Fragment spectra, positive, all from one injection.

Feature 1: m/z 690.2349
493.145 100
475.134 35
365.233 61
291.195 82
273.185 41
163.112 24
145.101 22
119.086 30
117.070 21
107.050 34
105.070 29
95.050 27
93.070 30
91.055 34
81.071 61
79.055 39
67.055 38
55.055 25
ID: Low-mass fragments fit 163.112 C11H15O+, 145.101 C11H13+, 119.086 C9H11+, 117.070 C9H9+, 107.050 C7H7O+, 105.070 C8H9+, 95.050 C6H7O+, 93.070 C7H9+, 91.055 C7H7+, 79.055 C6H7+. Candidate ion formulas, none certain: C40H36NO10+ (76% of fragment height). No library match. CE 27.5.

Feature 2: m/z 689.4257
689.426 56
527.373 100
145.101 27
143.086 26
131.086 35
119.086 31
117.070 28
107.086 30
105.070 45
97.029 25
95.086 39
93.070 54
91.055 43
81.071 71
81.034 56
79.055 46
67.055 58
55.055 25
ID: Neutral losses: C6H10O5 to 527.373. Low-mass fragments fit 145.101 C11H13+, 143.086 C11H11+, 131.086 C10H11+, 119.086 C9H11+, 117.070 C9H9+, 107.086 C8H11+, 105.070 C8H9+, 97.029 C5H5O2+, 95.086 C7H11+, 93.070 C7H9+, 91.055 C7H7+, 81.071 C6H9+, 81.034 C5H5O+. No formula scored well. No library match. CE 27.5.

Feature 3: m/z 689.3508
689.349 100 C35H54NaO12+ (precursor)
465.210 13 C22H34NaO9+
147.117 6 C11H15+
133.101 5 C10H13+
131.085 7 C10H11+
119.086 8 C9H11+
107.086 7 C8H11+
105.070 11 C8H9+
95.086 8 C7H11+
95.050 6 C6H7O+
93.070 12 C7H9+
91.055 14 C7H7+
81.071 18 C6H9+
81.034 6 C5H5O+
79.055 16 C6H7+
69.071 6 C5H9+
67.055 15 C5H7+
55.055 7 C4H7+
ID: Ion C35H54NaO12+, likely [M+Na]+ of C35H54O12; structure open. Estimated probability 0.78. CE 27.5.

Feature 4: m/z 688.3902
491.301 82 C28H43O7+
473.290 100
285.169 19 C15H25O5+
281.175 61 C16H25O4+
267.159 27 C15H23O4+
211.133 32 C12H19O3+
193.122 29 C12H17O2+
147.117 29 C11H15+
119.086 28 C9H11+
105.070 33 C8H9+
95.086 20 C7H11+
95.050 25 C6H7O+
93.070 44 C7H9+
91.055 46 C7H7+
81.071 38 C6H9+
81.034 47 C5H5O+
79.055 50 C6H7+
67.055 42 C5H7+
ID: Ion C34H58NO13+, likely [M+NH4]+ of C34H54O13; structure open. Estimated probability 0.88. CE 27.5.

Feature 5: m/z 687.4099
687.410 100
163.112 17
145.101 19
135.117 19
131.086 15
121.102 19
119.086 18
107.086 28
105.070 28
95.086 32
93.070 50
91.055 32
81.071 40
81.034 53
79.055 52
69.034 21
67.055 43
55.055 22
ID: Candidate ion formulas, none certain: C39H59O10+ (85% of fragment height). The first would be C39H58O10 as [M+H]+. Assuming C39H59O10+: main product ions: 163.112 C11H15O+, 145.101 C11H13+, 135.117 C10H15+, 131.086 C10H11+, 121.102 C9H13+, 119.086 C9H11+, 107.086 C8H11+, 105.070 C8H9+, 95.086 C7H11+, 93.070 C7H9+, 91.055 C7H7+, 81.071 C6H9+, 81.034 C5H5O+, 79.055 C6H7+, 69.034 C4H5O+, 67.055 C5H7+, 55.055 C4H7+. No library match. CE 27.5.

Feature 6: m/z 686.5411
686.543 7 C35H76NO11+ (precursor)
669.515 9 C35H73O11+ (NH3 lost)
343.320 6 C21H43O3+
299.294 9 C19H39O2+
221.138 6 C10H21O5+
177.112 25 C8H17O4+
133.086 56 C6H13O3+
130.086 5
117.091 8 C6H13O2+
97.102 7 C7H13+
89.060 100 C4H9O2+
87.045 9 C4H7O2+
85.102 19 C6H13+
83.086 5 C6H11+
73.066 10 C4H9O+
71.086 32 C5H11+
69.071 4 C5H9+
57.071 34 C4H9+
ID: Tentatively CCCCCCCCCCCCCCCOCCOCCOCCOCCOCCOCCOCCOCCOCCOCCO or a related isomer (C35H72O11, [M+NH4]+). Estimated probability 0.52. CE 27.5.
Candidates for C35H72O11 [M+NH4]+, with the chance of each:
CCCCCCCCCCCCCCCOCCOCCOCCOCCOCCOCCOCCOCCOCCOCCO: 40%
not listed: 60%

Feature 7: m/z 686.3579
669.332 100 C34H55O9P2+ (NH3 lost)
613.269 22 C30H47O9P2+ (C4H11N lost)
369.183 22 C19H30O5P+
313.120 22 C15H22O5P+
283.109 5 C14H20O4P+
227.047 11 C10H12O4P+
189.031 26 C7H10O4P+
181.026 65 C5H10O5P+
175.015 6 C6H8O4P+
147.117 11 C11H15+
147.081 4 C10H11O+
129.070 7 C10H9+
91.055 4 C7H7+
83.050 51 C5H7O+
57.071 15 C4H9+
55.055 10 C4H7+
ID: Tentative composition C34H58NO9P2+. Estimated probability 0.69. CE 27.5.
Candidates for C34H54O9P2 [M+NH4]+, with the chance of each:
COP(=O)(OCC1(CO)COP(=O)(Oc2ccc(C(C)(C)C)cc2C(C)(C)C)OC1)Oc1ccc(C(C)(C)C)cc1C(C)(C)C (in silico): 11%
not listed: 89%

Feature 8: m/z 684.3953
487.306 100 C29H43O6+
281.175 52 C16H25O4+
207.138 20 C13H19O2+
189.128 9 C13H17O+
171.117 13 C13H15+
147.117 20 C11H15+
129.070 13 C10H9+
119.086 14 C9H11+
107.086 8 C8H11+
105.070 22 C8H9+
95.086 11 C7H11+
95.050 11 C6H7O+
93.070 37 C7H9+
91.055 28 C7H7+
81.071 21 C6H9+
79.055 40 C6H7+
67.055 25 C5H7+
55.055 8 C4H7+
ID: Ion C35H58NO12+, likely [M+NH4]+ of C35H54O12; structure open. Estimated probability 0.76. CE 27.5.

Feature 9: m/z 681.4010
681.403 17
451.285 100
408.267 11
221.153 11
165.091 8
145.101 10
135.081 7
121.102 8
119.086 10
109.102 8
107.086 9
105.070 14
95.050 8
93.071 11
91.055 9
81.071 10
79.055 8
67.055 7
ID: Low-mass fragments fit 145.101 C11H13+, 135.081 C9H11O+, 121.102 C9H13+, 119.086 C9H11+, 109.102 C8H13+, 107.086 C8H11+, 105.070 C8H9+, 95.050 C6H7O+, 93.071 C7H9+, 91.055 C7H7+, 81.071 C6H9+, 79.055 C6H7+. Candidate ion formulas, none certain: C40H57O9+ (96% of fragment height). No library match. CE 27.5.

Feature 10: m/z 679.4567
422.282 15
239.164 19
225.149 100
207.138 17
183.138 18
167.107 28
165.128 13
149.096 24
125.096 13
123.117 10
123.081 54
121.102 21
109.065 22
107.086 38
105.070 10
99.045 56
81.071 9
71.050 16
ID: Candidate ion formulas, none certain: C42H63O7+ (96% of fragment height). The first would be C42H62O7 as [M+H]+. Assuming C42H63O7+: fragments: 239.164 C14H23O3+, 225.149 C13H21O3+, 207.138 C13H19O2+, 183.138 C11H19O2+, 167.107 C10H15O2+, 165.128 C11H17O+, 149.096 C10H13O+, 125.096 C8H13O+, 123.117 C9H15+, 123.081 C8H11O+, 121.102 C9H13+, 109.065 C7H9O+, 107.086 C8H11+, 105.070 C8H9+, 99.045 C5H7O2+, 81.071 C6H9+, 71.050 C4H7O+. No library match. CE 27.5.

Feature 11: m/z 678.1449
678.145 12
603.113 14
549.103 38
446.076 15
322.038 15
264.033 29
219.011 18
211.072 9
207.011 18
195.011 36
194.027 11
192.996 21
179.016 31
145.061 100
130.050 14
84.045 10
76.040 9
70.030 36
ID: Neutral losses: C2H5NO2 to 603.113, C5H7NO3 to 549.103. Low-mass fragments fit 145.061 C5H9N2O3+, 130.050 C5H8NO3+, 84.045 C4H6NO+. No formula scored well. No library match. CE 27.5.

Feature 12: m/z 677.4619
367.248 63 C21H35O5+
349.238 51 C21H33O4+
293.211 45 C18H29O3+
275.201 100 C18H27O2+
223.133 41 C13H19O3+
163.112 39 C11H15O+
119.086 43 C9H11+
107.086 44 C8H11+
105.070 58 C8H9+
95.086 42 C7H11+
95.050 66 C6H7O+
93.070 55 C7H9+
91.055 55 C7H7+
83.086 44 C6H11+
81.071 63 C6H9+
79.055 58 C6H7+
67.055 58 C5H7+
55.055 57 C4H7+
ID: Tentative composition C39H65O9+. Estimated probability 0.79. CE 27.5.

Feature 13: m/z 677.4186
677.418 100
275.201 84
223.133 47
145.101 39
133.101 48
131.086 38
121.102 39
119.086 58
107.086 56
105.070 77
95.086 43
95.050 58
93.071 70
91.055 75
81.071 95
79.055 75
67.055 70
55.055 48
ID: Low-mass fragments fit 145.101 C11H13+, 133.101 C10H13+, 131.086 C10H11+, 121.102 C9H13+, 119.086 C9H11+, 107.086 C8H11+, 105.070 C8H9+, 95.086 C7H11+, 95.050 C6H7O+, 93.071 C7H9+, 91.055 C7H7+. No formula scored well. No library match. CE 27.5.

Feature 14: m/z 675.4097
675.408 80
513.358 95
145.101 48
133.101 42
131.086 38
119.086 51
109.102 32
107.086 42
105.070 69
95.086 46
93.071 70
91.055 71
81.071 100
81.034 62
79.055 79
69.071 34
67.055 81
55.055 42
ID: Neutral losses: C6H10O5 to 513.358. Low-mass fragments fit 145.101 C11H13+, 133.101 C10H13+, 131.086 C10H11+, 119.086 C9H11+, 109.102 C8H13+, 107.086 C8H11+, 105.070 C8H9+, 95.086 C7H11+, 93.071 C7H9+, 91.055 C7H7+. No formula scored well. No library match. CE 27.5.

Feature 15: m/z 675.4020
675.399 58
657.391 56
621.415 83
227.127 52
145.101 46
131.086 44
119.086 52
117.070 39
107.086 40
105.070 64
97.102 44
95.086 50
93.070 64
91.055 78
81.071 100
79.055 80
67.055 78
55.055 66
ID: Low-mass fragments fit 145.101 C11H13+, 131.086 C10H11+, 119.086 C9H11+, 117.070 C9H9+, 107.086 C8H11+, 105.070 C8H9+, 97.102 C7H13+, 95.086 C7H11+, 93.070 C7H9+, 91.055 C7H7+, 81.071 C6H9+, 79.055 C6H7+. No formula scored well. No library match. CE 27.5.

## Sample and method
Organism listed for the study: Begonia cucullata
Mass spectrometer: Q Exactive
Title: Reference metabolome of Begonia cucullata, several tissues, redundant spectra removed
